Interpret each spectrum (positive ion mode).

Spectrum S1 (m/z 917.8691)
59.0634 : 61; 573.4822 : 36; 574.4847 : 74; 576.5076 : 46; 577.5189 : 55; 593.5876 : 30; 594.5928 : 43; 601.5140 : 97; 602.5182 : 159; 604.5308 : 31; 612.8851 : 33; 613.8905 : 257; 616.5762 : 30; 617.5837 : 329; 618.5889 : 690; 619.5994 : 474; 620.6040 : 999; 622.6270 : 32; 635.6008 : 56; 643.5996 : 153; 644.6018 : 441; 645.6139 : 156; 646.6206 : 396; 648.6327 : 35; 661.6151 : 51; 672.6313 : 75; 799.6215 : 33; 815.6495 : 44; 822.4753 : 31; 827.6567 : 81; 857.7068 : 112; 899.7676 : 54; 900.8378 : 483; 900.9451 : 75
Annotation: Ion formula probably C59H114NO5+. What was isolated is the M+1 isotope of that ion. Eluted at 11.3 min.

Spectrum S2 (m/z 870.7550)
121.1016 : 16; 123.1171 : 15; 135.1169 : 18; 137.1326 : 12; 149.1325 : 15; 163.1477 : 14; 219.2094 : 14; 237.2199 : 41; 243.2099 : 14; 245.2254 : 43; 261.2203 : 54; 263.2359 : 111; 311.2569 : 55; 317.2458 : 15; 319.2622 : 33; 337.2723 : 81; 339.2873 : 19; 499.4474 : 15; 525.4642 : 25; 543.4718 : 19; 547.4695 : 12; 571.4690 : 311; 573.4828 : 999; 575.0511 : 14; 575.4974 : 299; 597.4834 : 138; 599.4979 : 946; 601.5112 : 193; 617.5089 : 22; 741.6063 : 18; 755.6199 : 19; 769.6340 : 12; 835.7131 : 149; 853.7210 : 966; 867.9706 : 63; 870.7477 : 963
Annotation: Composition C55H100NO6+; not identified further. Eluted at 10.0 min.

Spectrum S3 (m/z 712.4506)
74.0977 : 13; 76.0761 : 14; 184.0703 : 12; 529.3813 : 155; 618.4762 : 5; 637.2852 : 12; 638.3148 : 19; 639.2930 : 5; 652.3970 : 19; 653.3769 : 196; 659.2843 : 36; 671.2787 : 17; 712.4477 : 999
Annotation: Mass differences fit C3H9N to 653.3769. Low-mass fragments fit 76.0761 C3H10NO+. Eluted at 2.5 min.

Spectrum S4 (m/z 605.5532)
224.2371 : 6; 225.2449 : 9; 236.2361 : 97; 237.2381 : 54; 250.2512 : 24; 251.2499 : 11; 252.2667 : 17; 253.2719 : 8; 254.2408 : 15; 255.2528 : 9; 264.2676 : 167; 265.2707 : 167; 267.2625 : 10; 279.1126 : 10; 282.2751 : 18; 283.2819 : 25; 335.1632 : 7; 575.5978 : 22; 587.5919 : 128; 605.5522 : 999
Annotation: Ion formula probably C39H73O4+. Another ion of the same compound would help confirm this. Eluted at 8.5 min.

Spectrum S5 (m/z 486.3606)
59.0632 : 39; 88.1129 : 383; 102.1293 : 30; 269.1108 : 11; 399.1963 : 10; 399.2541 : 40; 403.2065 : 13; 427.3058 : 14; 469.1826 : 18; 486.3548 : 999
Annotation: Low-mass fragments fit 88.1129 C5H14N+. Ranked ion formulas (unconfirmed): C27H52NO4S+ (46% of fragment height). Eluted at 14.1 min.

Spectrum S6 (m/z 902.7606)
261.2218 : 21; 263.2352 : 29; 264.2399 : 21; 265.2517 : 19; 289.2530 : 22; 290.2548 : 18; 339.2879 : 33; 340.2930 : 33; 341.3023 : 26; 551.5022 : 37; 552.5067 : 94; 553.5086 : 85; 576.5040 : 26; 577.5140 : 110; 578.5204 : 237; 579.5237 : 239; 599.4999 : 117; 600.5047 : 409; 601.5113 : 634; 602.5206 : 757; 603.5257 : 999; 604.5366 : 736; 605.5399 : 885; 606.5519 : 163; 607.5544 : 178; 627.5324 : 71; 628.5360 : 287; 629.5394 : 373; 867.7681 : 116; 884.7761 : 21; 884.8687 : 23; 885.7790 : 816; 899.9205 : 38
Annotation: Ion formula probably C54H105KNO6+. Another ion of the same compound would help confirm this. Eluted at 10.5 min.

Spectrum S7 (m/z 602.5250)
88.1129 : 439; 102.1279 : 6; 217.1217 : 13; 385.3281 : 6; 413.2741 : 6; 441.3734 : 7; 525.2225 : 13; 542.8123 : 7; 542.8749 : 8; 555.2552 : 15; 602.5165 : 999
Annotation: Low-mass fragments fit 88.1129 C5H14N+. Ranked ion formulas (unconfirmed): C37H68N3O3+ (68% of fragment height). Eluted at 14.6 min.

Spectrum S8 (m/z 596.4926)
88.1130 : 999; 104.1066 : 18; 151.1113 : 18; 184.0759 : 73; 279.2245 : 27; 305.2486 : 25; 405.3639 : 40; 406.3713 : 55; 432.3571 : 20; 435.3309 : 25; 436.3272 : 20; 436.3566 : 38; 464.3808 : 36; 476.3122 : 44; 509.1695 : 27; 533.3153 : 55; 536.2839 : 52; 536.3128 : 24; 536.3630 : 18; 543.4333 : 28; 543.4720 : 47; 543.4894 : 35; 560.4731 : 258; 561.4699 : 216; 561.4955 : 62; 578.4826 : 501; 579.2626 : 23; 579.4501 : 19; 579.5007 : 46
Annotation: Mass differences fit H2O to 578.4826, 2 H2O to 560.4731. Low-mass fragments fit 88.1130 C5H14N+. Eluted at 2.0 min.

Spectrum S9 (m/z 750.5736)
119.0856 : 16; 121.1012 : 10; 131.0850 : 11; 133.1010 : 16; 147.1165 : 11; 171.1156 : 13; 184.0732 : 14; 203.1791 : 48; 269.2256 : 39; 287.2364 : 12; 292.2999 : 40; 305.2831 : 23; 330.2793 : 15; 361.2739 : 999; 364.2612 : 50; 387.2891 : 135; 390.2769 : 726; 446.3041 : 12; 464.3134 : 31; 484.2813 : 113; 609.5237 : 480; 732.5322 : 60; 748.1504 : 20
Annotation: Ranked ion formulas (unconfirmed): C44H81NO6P+ (93% of fragment height). Eluted at 6.7 min.

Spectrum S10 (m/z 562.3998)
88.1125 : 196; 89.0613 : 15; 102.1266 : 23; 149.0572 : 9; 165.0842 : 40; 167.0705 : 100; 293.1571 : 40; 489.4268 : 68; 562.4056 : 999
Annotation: Low-mass fragments fit 102.1266 C6H16N+, 88.1125 C5H14N+. Eluted at 8.4 min.

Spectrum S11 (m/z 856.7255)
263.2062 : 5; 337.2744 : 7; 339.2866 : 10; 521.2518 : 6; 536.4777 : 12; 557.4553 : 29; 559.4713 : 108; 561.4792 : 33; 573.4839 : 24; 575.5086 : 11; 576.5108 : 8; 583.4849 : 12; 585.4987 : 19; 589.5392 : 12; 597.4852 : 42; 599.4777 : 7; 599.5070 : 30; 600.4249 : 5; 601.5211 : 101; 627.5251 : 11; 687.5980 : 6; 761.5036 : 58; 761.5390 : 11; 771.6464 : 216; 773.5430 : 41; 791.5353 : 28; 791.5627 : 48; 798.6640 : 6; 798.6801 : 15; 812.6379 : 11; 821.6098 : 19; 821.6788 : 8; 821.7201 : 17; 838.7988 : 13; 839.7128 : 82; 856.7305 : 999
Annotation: Ion formula probably C54H96NO6+. Eluted at 9.8 min.

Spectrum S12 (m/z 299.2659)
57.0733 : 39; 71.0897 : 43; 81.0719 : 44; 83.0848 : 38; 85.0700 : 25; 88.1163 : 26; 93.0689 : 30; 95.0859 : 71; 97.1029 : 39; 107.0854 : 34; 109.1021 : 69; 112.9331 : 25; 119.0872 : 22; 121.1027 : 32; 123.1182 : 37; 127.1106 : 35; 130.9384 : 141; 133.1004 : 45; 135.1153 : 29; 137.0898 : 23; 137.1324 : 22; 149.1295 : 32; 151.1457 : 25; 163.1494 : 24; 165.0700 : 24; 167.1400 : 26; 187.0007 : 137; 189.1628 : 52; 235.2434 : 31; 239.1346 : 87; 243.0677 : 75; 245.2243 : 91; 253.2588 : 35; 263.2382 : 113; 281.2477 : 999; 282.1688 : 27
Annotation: Low-mass fragments fit 95.0859 C7H11+. Eluted at 0.9 min.

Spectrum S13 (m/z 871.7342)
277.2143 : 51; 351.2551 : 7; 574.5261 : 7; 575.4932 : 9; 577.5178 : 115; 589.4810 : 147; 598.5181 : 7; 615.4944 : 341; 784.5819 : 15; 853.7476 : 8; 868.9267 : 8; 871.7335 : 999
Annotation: Ion formula probably C55H99O7+. Eluted at 9.5 min.
Fragment ions: 277.2143: C18H29O2+; 577.5178: C37H69O4+; 589.4810: C37H65O5+; 615.4944: C39H67O5+; 871.7335: C55H99O7+ precursor

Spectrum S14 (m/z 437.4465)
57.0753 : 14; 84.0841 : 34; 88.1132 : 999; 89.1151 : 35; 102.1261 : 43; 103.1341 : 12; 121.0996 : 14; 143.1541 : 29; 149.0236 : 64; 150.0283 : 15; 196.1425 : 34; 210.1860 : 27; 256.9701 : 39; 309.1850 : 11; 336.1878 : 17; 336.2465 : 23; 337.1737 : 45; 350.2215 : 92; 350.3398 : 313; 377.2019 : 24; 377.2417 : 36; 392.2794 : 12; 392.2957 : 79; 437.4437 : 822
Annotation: Low-mass fragments fit 88.1132 C5H14N+. Ranked ion formulas (unconfirmed): C28H57N2O+ (39% of fragment height). Eluted at 9.8 min.

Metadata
Sample origin: Homo sapiens
Method: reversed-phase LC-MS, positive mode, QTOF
Material: plasma
Clinical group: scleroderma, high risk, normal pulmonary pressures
Treatment: rest
Study: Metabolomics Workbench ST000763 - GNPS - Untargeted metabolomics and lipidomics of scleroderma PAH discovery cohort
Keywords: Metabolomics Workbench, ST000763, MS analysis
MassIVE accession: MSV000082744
